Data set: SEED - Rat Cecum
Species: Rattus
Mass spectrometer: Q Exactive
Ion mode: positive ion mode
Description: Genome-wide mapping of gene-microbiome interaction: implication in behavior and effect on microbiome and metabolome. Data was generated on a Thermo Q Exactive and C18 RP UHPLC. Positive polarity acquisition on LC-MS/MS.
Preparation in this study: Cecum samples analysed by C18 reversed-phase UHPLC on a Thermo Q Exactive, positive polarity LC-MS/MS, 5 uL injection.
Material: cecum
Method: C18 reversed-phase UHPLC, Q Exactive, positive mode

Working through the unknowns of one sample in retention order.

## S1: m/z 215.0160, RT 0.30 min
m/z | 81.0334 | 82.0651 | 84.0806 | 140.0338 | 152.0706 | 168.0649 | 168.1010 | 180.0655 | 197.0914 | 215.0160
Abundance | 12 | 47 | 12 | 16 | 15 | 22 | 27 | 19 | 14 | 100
No formula scored well. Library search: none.

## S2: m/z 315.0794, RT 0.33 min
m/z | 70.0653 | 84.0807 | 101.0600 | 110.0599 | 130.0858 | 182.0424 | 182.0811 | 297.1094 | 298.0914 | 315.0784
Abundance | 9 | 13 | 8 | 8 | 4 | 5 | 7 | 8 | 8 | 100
Low-mass fragments fit 130.0858 C6H12NO2+, 110.0599 C6H8NO+, 101.0600 C5H9O2+, 84.0807 C5H10N+, 70.0653 C4H8N+. No formula scored well. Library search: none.

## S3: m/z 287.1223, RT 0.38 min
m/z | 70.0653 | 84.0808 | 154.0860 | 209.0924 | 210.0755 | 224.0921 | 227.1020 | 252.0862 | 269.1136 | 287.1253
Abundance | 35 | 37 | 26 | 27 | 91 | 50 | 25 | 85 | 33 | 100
Mass differences fit H2O + NH3 to 252.0862, C2H4O2 to 227.1020. Formula candidates: C12H19N2O6+ 0.89. Top candidate: [M+H]+ of C12H18N2O6. If C12H19N2O6+: fragment formulas: 269.1136 C12H17N2O5+, 252.0862 C12H14NO5+, 227.1020 C10H15N2O4+, 224.0921 C11H14NO4+, 210.0755 C10H12NO4+, 209.0924 C10H13N2O3+, 154.0860 C8H12NO2+, 84.0808 C5H10N+, 70.0653 C4H8N+. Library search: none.

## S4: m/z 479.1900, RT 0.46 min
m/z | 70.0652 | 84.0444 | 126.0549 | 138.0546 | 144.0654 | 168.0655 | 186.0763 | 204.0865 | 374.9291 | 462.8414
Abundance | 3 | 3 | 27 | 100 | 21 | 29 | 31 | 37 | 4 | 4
Low-mass fragments fit 168.0655 C8H10NO3+, 144.0654 C6H10NO3+, 138.0546 C7H8NO2+, 126.0549 C6H8NO2+. No formula scored well. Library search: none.

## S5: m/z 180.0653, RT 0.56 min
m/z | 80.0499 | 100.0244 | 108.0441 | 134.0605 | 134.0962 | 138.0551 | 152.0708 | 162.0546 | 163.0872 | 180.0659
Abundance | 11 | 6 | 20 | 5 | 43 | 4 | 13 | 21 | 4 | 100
ion | C5H6N+ | - | C6H6NO+ | C8H8NO+ | - | C7H8NO2+ | C8H10NO2+ | C9H8NO2+ | - | C9H10NO3+ (precursor)
Ion formula C9H10NO3+; adduct and structure open. May be an in-source fragment. Confidence 1.00.

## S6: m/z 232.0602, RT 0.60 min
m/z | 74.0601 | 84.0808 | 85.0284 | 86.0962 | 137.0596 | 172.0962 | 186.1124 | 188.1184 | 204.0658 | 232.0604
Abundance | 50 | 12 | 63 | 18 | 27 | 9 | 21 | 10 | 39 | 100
Best ion formula, uncertain: C12H10NO4+.

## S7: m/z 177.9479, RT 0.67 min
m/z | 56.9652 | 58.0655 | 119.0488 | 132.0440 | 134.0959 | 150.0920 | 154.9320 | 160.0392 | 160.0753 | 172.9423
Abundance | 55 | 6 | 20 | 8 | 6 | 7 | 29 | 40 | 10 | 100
Reads as inorganic or metal-containing ion. Confidence 0.80.

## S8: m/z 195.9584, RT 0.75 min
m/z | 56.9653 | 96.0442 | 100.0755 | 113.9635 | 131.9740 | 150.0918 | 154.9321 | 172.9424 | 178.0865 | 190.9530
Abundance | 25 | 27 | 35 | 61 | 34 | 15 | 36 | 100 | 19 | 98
Reads as inorganic or metal-containing ion. Confidence 0.80.

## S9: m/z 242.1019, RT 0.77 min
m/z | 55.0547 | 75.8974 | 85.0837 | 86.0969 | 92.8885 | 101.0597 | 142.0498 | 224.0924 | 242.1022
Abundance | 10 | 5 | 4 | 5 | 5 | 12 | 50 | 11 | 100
ion | C4H7+ | - | - | C5H12N+ | - | C5H9O2+ | C6H8NO3+ | C11H14NO4+ | C11H16NO5+ (precursor)
C11H16NO5+; most likely C11H15NO5 as [M+H]+. No structure assigned. Confidence 0.73.

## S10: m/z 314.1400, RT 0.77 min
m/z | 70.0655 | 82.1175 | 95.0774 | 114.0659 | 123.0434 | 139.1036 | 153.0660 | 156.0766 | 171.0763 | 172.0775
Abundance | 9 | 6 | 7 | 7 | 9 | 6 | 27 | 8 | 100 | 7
Low-mass fragments fit 114.0659 C4H8N3O+, 70.0655 C4H8N+. No formula scored well. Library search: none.

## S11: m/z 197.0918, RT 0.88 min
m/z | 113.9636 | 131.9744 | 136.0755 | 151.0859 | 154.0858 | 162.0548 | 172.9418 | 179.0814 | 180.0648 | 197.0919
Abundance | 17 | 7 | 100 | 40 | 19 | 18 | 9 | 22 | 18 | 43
ion | - | - | C8H10NO+ | C8H11N2O+ | C8H12NO2+ | C9H8NO2+ | - | C9H11N2O2+ | C9H10NO3+ | C9H13N2O3+ (precursor)
Best ion formula, uncertain: C9H13N2O3+. This spectrum alone may not be enough to confirm it. Confidence 0.83.
Candidates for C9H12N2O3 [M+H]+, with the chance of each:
NC(=O)c1ccn(CCCC(=O)O)c1 (in silico), p=0.07
NC(=O)c1cccn1CCCC(=O)O (in silico), p=0.03
none of these, p=0.90

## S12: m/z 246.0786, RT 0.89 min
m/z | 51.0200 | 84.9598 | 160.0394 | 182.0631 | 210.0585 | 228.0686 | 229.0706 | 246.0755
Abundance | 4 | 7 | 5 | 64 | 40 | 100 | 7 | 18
ion | - | - | C9H6NO2+ | C9H12NOS+ | C10H12NO2S+ | C10H14NO3S+ | - | -
C10H16NO4S+; most likely C10H15NO4S as [M+H]+. No structure assigned. Confidence 0.85.
Candidates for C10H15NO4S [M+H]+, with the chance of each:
O=C(O)CCCCC1SCC2NC(=O)OC21, p=0.17
O=C(O)CCCCC(=O)NC1CCSC1=O (in silico), p=0.05
none of these, p=0.78
